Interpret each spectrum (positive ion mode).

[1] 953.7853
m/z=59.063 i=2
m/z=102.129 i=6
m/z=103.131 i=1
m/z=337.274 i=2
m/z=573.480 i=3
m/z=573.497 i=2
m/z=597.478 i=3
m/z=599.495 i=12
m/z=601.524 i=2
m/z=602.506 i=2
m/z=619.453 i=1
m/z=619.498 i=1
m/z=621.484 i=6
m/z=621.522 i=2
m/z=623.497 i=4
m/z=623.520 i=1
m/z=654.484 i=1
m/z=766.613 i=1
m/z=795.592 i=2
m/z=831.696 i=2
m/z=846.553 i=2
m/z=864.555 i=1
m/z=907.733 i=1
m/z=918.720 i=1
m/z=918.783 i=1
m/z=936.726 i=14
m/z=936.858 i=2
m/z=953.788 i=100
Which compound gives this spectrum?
Ion formula C59H105N2O7+; adduct and structure open. This ion alone may not settle the call. Eluted at 9.9 min.

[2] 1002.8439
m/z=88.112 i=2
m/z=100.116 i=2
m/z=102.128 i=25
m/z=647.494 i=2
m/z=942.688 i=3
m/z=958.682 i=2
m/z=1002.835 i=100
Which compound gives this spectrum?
Low-mass fragments fit 102.128 C6H16N+, 88.112 C5H14N+. Formula: undetermined. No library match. Eluted at 9.9 min.

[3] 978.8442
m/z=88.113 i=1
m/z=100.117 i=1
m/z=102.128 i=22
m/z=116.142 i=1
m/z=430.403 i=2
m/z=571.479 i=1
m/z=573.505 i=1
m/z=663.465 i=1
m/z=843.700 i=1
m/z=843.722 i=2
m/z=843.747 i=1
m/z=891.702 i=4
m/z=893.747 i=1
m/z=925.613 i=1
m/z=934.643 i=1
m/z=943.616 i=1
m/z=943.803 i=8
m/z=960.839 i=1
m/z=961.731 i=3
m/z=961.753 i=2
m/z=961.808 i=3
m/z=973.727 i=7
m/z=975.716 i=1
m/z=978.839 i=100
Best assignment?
Low-mass fragments fit 102.128 C6H16N+, 88.113 C5H14N+. Formula: undetermined. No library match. Eluted at 10.0 min.

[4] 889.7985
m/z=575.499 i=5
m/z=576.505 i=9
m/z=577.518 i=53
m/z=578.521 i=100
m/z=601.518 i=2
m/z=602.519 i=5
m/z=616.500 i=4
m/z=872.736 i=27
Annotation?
Ion formula C56H106NO6+; adduct and structure open. What was isolated is the M+1 isotope of that ion. Eluted at 10.0 min.

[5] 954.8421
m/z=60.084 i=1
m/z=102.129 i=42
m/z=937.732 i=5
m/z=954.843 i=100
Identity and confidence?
Best ion formula, uncertain: C61H110NO6+. What was isolated is the M+2 isotope of that ion. Eluted at 10.1 min.

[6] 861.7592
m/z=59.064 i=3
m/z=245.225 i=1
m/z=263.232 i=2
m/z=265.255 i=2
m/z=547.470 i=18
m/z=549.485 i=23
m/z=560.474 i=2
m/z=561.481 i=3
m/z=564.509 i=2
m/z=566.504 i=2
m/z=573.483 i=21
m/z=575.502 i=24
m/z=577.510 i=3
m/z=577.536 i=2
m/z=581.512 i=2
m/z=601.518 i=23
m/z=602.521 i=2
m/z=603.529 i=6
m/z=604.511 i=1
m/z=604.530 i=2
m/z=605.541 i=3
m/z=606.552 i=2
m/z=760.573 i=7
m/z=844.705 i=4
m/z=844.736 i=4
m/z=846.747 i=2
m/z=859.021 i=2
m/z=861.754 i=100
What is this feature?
Neutral losses: NH3 to 844.736. Formula: undetermined. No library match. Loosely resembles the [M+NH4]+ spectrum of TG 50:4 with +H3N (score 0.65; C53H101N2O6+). Eluted at 10.2 min.

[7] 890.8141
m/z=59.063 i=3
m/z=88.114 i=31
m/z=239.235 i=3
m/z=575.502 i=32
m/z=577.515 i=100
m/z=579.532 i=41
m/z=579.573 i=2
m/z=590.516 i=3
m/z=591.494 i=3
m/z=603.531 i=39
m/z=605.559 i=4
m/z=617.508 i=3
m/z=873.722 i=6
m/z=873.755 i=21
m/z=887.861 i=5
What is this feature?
Ion formula C56H108NO6+; adduct and structure open. A better scan would help confirm this. Eluted at 10.2 min.

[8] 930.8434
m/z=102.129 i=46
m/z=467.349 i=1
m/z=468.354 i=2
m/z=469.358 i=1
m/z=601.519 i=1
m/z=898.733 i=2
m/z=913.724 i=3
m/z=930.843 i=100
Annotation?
Best ion formula, uncertain: C59H112NO6+. A better scan would help confirm this. Eluted at 10.2 min.

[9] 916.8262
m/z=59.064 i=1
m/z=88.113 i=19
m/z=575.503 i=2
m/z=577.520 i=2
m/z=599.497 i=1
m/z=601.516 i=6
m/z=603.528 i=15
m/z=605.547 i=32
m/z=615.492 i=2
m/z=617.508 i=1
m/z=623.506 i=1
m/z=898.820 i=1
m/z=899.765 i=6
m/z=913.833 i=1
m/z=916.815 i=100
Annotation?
Best ion formula, uncertain: C58H110NO6+. A better scan would help confirm this. Eluted at 10.2 min.

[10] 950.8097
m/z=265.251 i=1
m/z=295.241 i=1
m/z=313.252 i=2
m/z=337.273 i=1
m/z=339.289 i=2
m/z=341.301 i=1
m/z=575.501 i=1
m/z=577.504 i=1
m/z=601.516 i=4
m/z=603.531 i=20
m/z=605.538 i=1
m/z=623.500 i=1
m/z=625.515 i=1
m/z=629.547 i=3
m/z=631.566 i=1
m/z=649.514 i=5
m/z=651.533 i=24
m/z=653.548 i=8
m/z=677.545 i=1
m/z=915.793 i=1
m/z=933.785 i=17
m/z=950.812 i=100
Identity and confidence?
Neutral losses: NH3 to 933.785. Best ion formula, uncertain: C61H106NO6+. Eluted at 10.4 min.

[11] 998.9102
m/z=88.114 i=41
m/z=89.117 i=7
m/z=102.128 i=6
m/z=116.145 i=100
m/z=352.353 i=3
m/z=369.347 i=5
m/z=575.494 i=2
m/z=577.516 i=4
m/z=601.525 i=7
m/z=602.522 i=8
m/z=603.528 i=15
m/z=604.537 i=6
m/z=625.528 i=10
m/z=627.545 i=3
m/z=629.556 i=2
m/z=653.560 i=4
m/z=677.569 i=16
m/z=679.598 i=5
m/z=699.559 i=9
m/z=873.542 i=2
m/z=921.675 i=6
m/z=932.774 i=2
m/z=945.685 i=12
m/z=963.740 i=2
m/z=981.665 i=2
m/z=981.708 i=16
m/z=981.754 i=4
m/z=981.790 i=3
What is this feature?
Best ion formula, uncertain: C64H120NO6+. Eluted at 10.5 min.

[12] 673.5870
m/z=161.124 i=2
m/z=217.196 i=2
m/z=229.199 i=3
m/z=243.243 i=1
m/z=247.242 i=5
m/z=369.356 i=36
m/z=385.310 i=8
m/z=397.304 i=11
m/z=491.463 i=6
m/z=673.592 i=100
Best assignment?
Best ion formula, uncertain: C47H77O2+. Eluted at 10.7 min.

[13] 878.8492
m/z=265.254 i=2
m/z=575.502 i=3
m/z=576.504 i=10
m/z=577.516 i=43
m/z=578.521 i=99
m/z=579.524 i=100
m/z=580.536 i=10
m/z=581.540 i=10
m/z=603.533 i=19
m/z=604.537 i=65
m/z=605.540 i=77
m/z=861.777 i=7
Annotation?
Best ion formula, uncertain: C56H112NO5+. Some main peaks are unassigned, so the spectrum may be mixed. Eluted at 10.7 min.

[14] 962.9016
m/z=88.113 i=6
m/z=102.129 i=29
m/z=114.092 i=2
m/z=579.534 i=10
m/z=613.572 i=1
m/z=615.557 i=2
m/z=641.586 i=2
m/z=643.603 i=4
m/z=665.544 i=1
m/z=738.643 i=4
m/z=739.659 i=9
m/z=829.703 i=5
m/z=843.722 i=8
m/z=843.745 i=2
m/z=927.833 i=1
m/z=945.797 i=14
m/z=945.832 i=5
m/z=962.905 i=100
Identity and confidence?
Best ion formula, uncertain: C61H120NO6+. A better scan would help confirm this. Eluted at 10.9 min.

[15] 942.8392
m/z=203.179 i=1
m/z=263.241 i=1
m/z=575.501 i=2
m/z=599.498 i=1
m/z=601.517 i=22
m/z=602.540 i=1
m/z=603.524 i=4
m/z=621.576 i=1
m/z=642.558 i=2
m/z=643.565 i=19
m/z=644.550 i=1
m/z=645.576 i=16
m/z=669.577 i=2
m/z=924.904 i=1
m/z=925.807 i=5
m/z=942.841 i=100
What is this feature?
Ion formula C60H110NO6+; adduct and structure open. Class: Glycerolipids. What was isolated is the M+2 isotope of that ion. (p = 0.92). Eluted at 10.9 min.

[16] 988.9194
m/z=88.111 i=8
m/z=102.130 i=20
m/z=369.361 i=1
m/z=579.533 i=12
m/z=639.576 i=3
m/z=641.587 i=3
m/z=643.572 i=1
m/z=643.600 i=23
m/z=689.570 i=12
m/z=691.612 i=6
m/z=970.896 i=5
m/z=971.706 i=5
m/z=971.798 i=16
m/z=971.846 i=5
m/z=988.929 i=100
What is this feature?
Best ion formula, uncertain: C63H122NO6+. A better scan would help confirm this. Eluted at 10.9 min.

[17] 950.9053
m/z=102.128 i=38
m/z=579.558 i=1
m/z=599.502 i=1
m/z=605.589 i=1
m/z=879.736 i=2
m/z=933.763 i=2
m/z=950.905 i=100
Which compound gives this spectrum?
Best ion formula, uncertain: C60H120NO6+. (p = 0.61). Eluted at 11.0 min.

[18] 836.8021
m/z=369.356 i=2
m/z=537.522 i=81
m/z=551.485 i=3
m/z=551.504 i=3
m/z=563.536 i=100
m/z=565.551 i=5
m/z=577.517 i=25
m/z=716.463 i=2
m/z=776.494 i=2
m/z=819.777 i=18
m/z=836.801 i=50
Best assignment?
Neutral losses: NH3 to 819.777. Ion formula C53H106NO5+; adduct and structure open. A better scan would help confirm this. Eluted at 11.0 min.

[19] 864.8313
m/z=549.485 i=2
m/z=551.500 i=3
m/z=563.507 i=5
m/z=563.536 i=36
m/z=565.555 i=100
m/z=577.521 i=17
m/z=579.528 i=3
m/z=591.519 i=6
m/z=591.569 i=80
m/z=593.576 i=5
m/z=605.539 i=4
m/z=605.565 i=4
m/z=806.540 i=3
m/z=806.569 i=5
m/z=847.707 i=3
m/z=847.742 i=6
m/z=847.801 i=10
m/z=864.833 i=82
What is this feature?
Best ion formula, uncertain: C55H110NO5+. Eluted at 11.3 min.

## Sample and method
Species: Homo sapiens
This injection: clinical group: metabolic syndrome; material: plasma; time: visit 3
Title: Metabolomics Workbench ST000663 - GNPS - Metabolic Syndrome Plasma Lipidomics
